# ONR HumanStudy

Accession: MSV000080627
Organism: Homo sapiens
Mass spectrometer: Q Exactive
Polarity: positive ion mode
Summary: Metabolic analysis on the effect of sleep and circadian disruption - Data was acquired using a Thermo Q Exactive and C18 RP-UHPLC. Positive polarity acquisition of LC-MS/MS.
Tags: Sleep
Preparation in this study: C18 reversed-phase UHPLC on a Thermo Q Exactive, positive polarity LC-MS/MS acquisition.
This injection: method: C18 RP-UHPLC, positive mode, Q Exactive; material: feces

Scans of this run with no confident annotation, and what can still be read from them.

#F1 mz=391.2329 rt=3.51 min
55.0546 = 19 "C4H7+",
57.0703 = 15 "C4H9+",
71.0857 = 18 "C5H11+",
83.0855 = 55 "C6H11+",
93.0699 = 14 "C7H9+",
97.1011 = 32 "C7H13+",
99.0439 = 14 "C5H7O2+",
107.0854 = 19 "C8H11+",
111.0804 = 34 "C7H11O+",
125.0961 = 51,
129.0910 = 17 "C7H13O2+",
149.0232 = 100 "C8H5O3+",
175.0966 = 26 "C8H15O4+",
183.1015 = 16 "C10H15O3+",
189.1121 = 30 "C9H17O4+",
203.1307 = 15,
217.1427 = 15 "C11H21O4+ (loss of C8H14O4)",
227.1309 = 17,
231.1217 = 14 "C11H19O5+ (loss of C8H16O3)",
245.1375 = 37 "C12H21O5+ (loss of C7H14O3)",
355.2106 = 14 "C19H31O6+ (loss of 2 H2O)",
373.2225 = 46 "C19H33O7+ (loss of H2O)"
Interpretation: Tentative composition C19H35O8+.

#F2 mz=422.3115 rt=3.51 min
67.0544 = 30 "C5H7+",
81.0699 = 36 "C6H9+",
93.0697 = 27 "C7H9+",
95.0853 = 19 "C7H11+",
107.0854 = 22 "C8H11+",
109.1011 = 40 "C8H13+",
111.0804 = 16 "C7H11O+",
121.1011 = 15 "C9H13+",
123.0416 = 25,
125.0961 = 16,
149.1324 = 28 "C11H17+",
159.1166 = 18 "C12H15+",
173.1171 = 34 "C9H17O3+",
177.1273 = 23 "C12H17O+",
227.1271 = 15 "C12H19O4+ (loss of C9H25NO3)",
229.1430 = 100 "C12H21O4+ (loss of C9H23NO3)",
230.1463 = 17,
269.1739 = 95,
270.1776 = 20,
277.2154 = 26 "C18H29O2+ (loss of C3H15NO5)",
351.2522 = 24 "C21H35O4+ (loss of H9NO3)",
369.2635 = 18 "C21H37O5+ (loss of 2 H2O + NH3)"
Interpretation: Likely the lipid MG 18:1;O3 (C21H40O7, [M+NH4]+). Estimated probability 0.72.

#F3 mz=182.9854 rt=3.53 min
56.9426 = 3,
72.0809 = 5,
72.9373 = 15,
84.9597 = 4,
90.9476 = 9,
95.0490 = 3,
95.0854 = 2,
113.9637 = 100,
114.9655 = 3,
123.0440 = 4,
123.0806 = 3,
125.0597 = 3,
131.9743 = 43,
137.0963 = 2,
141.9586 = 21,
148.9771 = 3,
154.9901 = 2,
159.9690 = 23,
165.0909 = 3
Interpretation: Reads as inorganic or metal-containing ion. Estimated probability 0.80.

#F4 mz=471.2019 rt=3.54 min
89.0597 = 4,
99.0440 = 4 "C5H7O2+",
105.0699 = 4 "C8H9+",
107.0490 = 12 "C7H7O+",
125.0960 = 5,
133.0648 = 14 "C9H9O+",
135.0806 = 4,
137.0598 = 19 "C8H9O2+",
147.0441 = 4 "C9H7O2+",
147.0803 = 6 "C10H11O+",
161.0595 = 12 "C10H9O2+",
162.0674 = 15,
163.0750 = 5 "C10H11O2+",
185.0962 = 7 "C13H13O+",
229.0855 = 5 "C14H13O3+",
235.0752 = 9 "C16H11O2+",
249.1273 = 5 "C18H17O+",
255.1012 = 5 "C16H15O3+",
267.1006 = 7 "C17H15O3+",
277.1208 = 7 "C19H17O2+ (loss of C7H14O6)",
309.1473 = 100 "C20H21O3+ (loss of C6H10O5)",
310.1508 = 24
Interpretation: Tentative composition C26H31O8+. Estimated probability 0.75.

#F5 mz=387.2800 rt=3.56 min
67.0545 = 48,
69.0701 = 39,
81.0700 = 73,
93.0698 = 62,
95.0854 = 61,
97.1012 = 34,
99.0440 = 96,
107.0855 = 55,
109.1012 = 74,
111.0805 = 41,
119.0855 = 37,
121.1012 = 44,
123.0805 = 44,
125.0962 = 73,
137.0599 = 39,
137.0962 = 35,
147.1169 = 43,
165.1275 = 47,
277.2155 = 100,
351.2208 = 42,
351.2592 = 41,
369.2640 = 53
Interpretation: Mass differences fit 2 H2O to 351.2592. Low-mass fragments fit 147.1169 C11H15+, 121.1012 C9H13+, 119.0855 C9H11+, 109.1012 C8H13+, 107.0855 C8H11+, 97.1012 C7H13+, 95.0854 C7H11+, 93.0698 C7H9+, 81.0700 C6H9+, 69.0701 C5H9+, 67.0545 C5H7+.

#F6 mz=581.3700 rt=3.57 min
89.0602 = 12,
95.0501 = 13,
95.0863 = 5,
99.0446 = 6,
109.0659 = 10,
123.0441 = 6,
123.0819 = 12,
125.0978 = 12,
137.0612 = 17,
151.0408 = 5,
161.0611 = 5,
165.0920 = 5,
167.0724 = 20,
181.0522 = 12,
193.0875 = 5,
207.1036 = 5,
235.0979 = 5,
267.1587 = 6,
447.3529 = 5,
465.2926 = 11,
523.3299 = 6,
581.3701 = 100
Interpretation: Low-mass fragments fit 109.0659 C7H9O+, 95.0863 C7H11+, 95.0501 C6H7O+, 89.0602 C4H9O2+.

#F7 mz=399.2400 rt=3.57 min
71.0494 = 42 "C4H7O+",
81.0700 = 17 "C6H9+",
93.0697 = 19 "C7H9+",
95.0490 = 16 "C6H7O+",
95.0855 = 23 "C7H11+",
97.0647 = 16 "C6H9O+",
99.0440 = 100 "C5H7O2+",
101.0597 = 16 "C5H9O2+",
107.0854 = 21 "C8H11+",
109.0648 = 23 "C7H9O+",
109.1013 = 19 "C8H13+",
111.0804 = 18 "C7H11O+",
119.0857 = 18 "C9H11+",
121.1014 = 16 "C9H13+",
123.0805 = 26,
125.0976 = 24,
139.0754 = 16 "C8H11O2+",
149.0965 = 16 "C10H13O+",
153.0909 = 18 "C9H13O2+",
165.0910 = 22 "C10H13O2+",
183.1018 = 24 "C10H15O3+",
399.2364 = 68 "precursor"
Interpretation: Tentative composition C21H35O7+. This scan alone may not settle the call. Estimated probability 0.71.

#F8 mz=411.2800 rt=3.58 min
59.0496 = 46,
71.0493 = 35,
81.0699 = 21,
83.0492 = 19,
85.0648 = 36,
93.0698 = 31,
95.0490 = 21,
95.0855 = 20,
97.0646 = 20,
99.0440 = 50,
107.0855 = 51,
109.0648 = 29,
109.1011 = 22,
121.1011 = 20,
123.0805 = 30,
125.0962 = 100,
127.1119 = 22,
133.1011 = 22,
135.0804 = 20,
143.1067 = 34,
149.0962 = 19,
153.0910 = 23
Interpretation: Low-mass fragments fit 133.1011 C10H13+, 121.1011 C9H13+, 109.1011 C8H13+, 107.0855 C8H11+, 95.0855 C7H11+, 93.0698 C7H9+, 81.0699 C6H9+, 59.0496 C3H7O+.
